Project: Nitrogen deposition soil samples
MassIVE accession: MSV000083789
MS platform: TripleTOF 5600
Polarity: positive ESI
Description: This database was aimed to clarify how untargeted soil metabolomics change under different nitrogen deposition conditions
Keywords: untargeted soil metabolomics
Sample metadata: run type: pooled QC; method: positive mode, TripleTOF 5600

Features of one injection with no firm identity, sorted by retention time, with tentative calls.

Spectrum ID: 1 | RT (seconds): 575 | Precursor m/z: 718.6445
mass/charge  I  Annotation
355.297  5
367.298  2
384.325  42
401.352  32  C26H45N2O+
665.595  100  C44H77N2O2+ loss of 2 H2O + NH3
666.595  8  C43H76N3O2+ loss of CH8O2
683.604  23  C44H79N2O3+ loss of H2O + NH3
701.616  42  C44H81N2O4+ loss of NH3
702.614  2
Annotation: Likely formula C44H80N2O4 ([M+NH4]+, ion C44H84N3O4+). Confidence 0.72.
Structure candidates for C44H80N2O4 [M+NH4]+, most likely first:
- CCCCCCC(O)CCCCCCCCCCC(=O)NCc1cccc(CNC(=O)CCCCCCCCCCC(O)CCCCCC)c1: 0.30
- CCCCCCC(O)CCCCCCCCCCC(=O)NCc1ccc(CNC(=O)CCCCCCCCCCC(O)CCCCCC)cc1: 0.08
- other: 0.62

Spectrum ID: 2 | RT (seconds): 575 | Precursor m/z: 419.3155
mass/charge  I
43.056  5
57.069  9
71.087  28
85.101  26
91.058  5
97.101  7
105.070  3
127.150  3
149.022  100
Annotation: Low-mass fragments fit 97.101 C7H13+, 85.101 C6H13+, 71.087 C5H11+, 57.069 C4H9+. No formula scored well. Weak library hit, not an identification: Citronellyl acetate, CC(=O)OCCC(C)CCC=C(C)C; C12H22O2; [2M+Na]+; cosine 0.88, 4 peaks.

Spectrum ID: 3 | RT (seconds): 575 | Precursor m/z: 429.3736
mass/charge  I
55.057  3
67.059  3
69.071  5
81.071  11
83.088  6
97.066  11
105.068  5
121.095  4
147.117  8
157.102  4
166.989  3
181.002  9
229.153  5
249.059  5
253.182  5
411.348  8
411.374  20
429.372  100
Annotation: Tentative composition C29H49O2+. This scan alone may not settle the call.

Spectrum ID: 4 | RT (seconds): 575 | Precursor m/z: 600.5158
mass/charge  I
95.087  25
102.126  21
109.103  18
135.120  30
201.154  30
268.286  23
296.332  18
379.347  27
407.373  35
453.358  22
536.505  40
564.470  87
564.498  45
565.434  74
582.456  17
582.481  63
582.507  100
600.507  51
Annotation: Neutral losses: H2O to 582.507, 2 H2O to 564.498. Low-mass fragments fit 95.087 C7H11+. No formula scored well. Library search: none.

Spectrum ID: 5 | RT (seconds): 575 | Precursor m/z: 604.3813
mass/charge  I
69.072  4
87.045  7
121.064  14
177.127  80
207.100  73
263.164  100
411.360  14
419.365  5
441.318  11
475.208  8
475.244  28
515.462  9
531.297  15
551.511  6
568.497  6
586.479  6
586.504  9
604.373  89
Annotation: Low-mass fragments fit 87.045 C4H7O2+. Tentative formulas, best first: C34H54NO8+ (score 0.09, explains 67%). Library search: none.

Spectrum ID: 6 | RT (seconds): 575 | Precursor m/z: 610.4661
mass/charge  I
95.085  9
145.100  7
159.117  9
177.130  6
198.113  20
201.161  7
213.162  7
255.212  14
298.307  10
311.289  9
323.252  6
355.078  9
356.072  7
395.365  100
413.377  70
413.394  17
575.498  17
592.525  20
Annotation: Tentative composition C35H64NO7+.

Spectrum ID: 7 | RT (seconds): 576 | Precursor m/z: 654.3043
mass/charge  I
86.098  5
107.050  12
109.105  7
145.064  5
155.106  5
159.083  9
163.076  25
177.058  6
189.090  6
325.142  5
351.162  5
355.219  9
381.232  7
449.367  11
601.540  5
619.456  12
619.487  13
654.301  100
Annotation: Low-mass fragments fit 86.098 C5H12N+. Often a marker: 86.098 (leucine or isoleucine immonium); isomers are possible. No formula scored well. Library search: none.

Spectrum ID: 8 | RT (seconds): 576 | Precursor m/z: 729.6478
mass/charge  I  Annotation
131.085  2
383.328  6
384.327  14  C26H42NO+
401.350  17
412.355  18
412.382  3
429.383  16  C28H49N2O+
432.347  2
494.385  2
693.623  100  C46H81N2O2+ loss of 2 H2O
694.509  3
694.596  6
711.507  4
711.583  3
711.632  22
729.658  30  precursor
Annotation: Likely formula C46H84N2O4 ([M+H]+, ion C46H85N2O4+). Confidence 0.71.

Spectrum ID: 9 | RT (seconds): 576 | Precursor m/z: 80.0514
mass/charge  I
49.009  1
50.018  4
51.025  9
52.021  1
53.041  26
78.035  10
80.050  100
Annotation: The ion is C5H6N+.

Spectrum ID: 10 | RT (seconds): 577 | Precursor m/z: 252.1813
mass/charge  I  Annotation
45.037  22
45.041  17
73.028  100  C3H5O2+
89.060  30  C4H9O2+
101.097  17  C6H13O+
151.096  39  C6H15O4+
Annotation: Tentatively 2-[2-(2-butoxyethoxy)ethoxy]ethyl formate, CCCCOCCOCCOCCOC=O (C11H22O5, [M+NH4]+). Confidence 0.50.
Structure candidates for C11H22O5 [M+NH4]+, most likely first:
- 2-[2-(2-butoxyethoxy)ethoxy]ethyl formate, CCCCOCCOCCOCCOC=O: 0.50
- other: 0.50

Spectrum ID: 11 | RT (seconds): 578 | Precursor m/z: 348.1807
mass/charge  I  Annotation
77.040  5  C6H5+
91.053  4
103.055  4
105.071  50  C8H9+
107.051  35
119.050  12  C8H7O+
119.086  8  C9H11+
121.064  14  C8H9O+
133.065  100  C9H9O+
145.068  18
147.083  4
159.078  2
163.075  28  C10H11O2+
165.074  5  C6H13O5+
181.081  17
207.104  21  C12H15O3+
Annotation: Likely formula C19H22O5 ([M+NH4]+, ion C19H26NO5+). Confidence 0.74.
Structure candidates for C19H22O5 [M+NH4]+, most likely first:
- OCC(O)COc1ccc(Cc2ccc(OCC3CO3)cc2)cc1: 0.14
- OCC(O)COc1ccccc1Cc1ccccc1OCC1CO1: 0.06
- OCC(O)COc1ccccc1Cc1ccc(OCC2CO2)cc1: 0.05
- other: 0.75

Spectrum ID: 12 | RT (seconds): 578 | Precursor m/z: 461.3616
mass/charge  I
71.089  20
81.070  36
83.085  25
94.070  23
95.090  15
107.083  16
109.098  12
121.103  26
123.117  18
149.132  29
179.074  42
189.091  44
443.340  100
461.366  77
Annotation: Tentative composition C29H49O4+. Another ion of the same compound would help confirm this.

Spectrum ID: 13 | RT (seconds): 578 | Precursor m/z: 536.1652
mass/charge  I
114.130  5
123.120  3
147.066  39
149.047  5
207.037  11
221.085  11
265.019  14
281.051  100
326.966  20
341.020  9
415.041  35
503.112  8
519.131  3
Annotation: Reads as siloxane background ion. Confidence 0.95.

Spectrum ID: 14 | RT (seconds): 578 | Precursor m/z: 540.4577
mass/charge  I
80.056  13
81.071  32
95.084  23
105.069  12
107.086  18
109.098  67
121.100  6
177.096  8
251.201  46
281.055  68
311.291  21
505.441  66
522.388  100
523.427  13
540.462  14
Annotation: Tentative composition C32H62NO5+. This scan alone may not settle the call.

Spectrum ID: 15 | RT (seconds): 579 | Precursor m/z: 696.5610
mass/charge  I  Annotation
86.098  48  C5H12N+
203.137  20
227.177  30  C12H23N2O2+
245.186  67  C12H25N2O3+
415.361  23
427.309  27  C24H43O6+
435.357  53
449.378  29  C27H49N2O3+
453.376  24
548.469  19
566.448  55  C32H60N3O5+
651.491  21
651.550  17
660.590  21
678.611  29
679.528  100
679.560  44
696.551  70
Annotation: Likely formula C38H70N4O6 ([M+NH4]+, ion C38H74N5O6+). This scan alone may not settle the call. Confidence 0.87.

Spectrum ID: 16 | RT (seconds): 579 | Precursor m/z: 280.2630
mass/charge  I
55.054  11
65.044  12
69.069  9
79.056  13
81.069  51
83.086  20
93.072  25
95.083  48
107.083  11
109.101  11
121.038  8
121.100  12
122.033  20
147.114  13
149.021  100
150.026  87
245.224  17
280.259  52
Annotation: Low-mass fragments fit 83.086 C6H11+, 69.069 C5H9+, 55.054 C4H7+. No formula scored well. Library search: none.

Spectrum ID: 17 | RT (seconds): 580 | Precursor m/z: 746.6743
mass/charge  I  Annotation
117.069  2
131.087  3
355.301  7  C25H39O+
367.294  2
384.326  52  C26H42NO+
401.353  39  C26H45N2O+
584.488  7
665.598  100  C44H77N2O2+ loss of C2H11NO2
683.610  23  C44H79N2O3+ loss of C2H9NO
693.625  8  C46H81N2O2+ loss of 2 H2O + NH3
701.616  47  C44H81N2O4+ loss of C2H7N
702.612  2
711.586  2
711.635  4  C46H83N2O3+ loss of H2O + NH3
729.634  2
746.664  8
Annotation: Tentative composition C46H88N3O4+. Another ion of the same compound would help confirm this. Confidence 0.61.

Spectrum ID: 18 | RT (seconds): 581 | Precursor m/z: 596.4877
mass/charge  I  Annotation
95.086  3
109.100  2
123.116  2
147.070  3
149.131  3
251.199  10  C16H27O2+
281.043  3
311.256  32  C19H35O3+
325.239  12  C19H33O4+
543.512  3
561.449  100  C35H61O5+ loss of H2O + NH3
578.507  8
579.469  3
Annotation: Tentative composition C35H66NO6+.

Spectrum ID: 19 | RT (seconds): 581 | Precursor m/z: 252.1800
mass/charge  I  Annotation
45.035  25
55.056  8
57.069  9  C4H9+
57.083  7
73.028  100  C3H5O2+
89.059  52  C4H9O2+
101.096  14  C6H13O+
133.088  5
151.089  3
178.046  9
207.153  25
Annotation: Tentatively 2-[2-(2-butoxyethoxy)ethoxy]ethyl formate, CCCCOCCOCCOCCOC=O (C11H22O5, [M+NH4]+). Class: Carboxylic acids and derivatives. Confidence 0.52.
Structure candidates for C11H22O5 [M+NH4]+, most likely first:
- 2-[2-(2-butoxyethoxy)ethoxy]ethyl formate, CCCCOCCOCCOCCOC=O: 0.52
- other: 0.48

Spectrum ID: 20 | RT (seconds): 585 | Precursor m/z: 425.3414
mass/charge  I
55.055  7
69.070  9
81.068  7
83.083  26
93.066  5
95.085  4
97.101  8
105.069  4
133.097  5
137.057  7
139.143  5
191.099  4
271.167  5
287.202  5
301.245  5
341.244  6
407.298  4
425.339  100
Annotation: Tentative composition C29H45O2+.

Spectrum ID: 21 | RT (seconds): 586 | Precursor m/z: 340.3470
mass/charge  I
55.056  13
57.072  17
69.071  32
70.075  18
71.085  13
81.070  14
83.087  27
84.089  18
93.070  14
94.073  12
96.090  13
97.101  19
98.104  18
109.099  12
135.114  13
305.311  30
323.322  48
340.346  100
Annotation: Neutral losses: NH3 to 323.322, H2O + NH3 to 305.311. Low-mass fragments fit 97.101 C7H13+, 93.070 C7H9+, 83.087 C6H11+, 81.070 C6H9+, 71.085 C5H11+, 69.071 C5H9+. No formula scored well. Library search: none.

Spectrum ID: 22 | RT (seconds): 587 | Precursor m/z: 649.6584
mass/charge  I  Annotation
303.303  6
312.324  100  C20H42NO+
321.315  11  C22H41O+
338.339  44  C22H44NO+
649.656  2  precursor
Annotation: Tentative composition C42H85N2O2+. Confidence 0.62.

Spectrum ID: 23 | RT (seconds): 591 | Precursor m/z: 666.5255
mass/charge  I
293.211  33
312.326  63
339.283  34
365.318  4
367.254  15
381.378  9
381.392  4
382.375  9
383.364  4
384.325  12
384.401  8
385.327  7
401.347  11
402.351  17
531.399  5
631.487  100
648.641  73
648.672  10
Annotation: Tentative composition C39H72NO7+. This scan alone may not settle the call.

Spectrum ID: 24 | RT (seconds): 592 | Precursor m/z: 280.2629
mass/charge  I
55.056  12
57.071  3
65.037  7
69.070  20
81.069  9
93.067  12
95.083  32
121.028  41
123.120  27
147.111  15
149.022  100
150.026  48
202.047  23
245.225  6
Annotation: Tentative composition C18H34NO+. This scan alone may not settle the call. Much of the strong signal is not assigned to this ion.

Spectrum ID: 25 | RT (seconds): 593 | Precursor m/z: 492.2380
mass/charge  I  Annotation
91.057  11
105.070  26  C8H9+
107.049  36  C7H7O+
121.067  20
131.052  13
133.066  48  C9H9O+
145.065  25  C10H9O+
147.087  18
159.084  18
163.077  68  C10H11O2+
189.091  12  C12H13O2+
295.122  11
307.110  12
325.144  17  C20H21O4+
339.162  11
363.172  25  C27H23O+
457.198  34  C29H29O5+ loss of H2O + NH3
492.239  100  precursor
Annotation: Likely formula C29H30O6 ([M+NH4]+, ion C29H34NO6+). This scan alone may not settle the call. Confidence 0.92.
Structure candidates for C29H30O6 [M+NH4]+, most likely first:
- c1ccc(OCC2CO2)c(Cc2cccc(Cc3ccccc3OCC3CO3)c2OCC2CO2)c1: 0.08
- CC(c1ccc(OCC2CO2)cc1)(c1ccc(OCC2CO2)cc1)c1ccc(OCC2CO2)cc1: 0.05
- c1cc(OCC2CO2)ccc1Cc1ccc(Cc2ccc(OCC3CO3)cc2)c(OCC2CO2)c1: 0.03
- other: 0.84
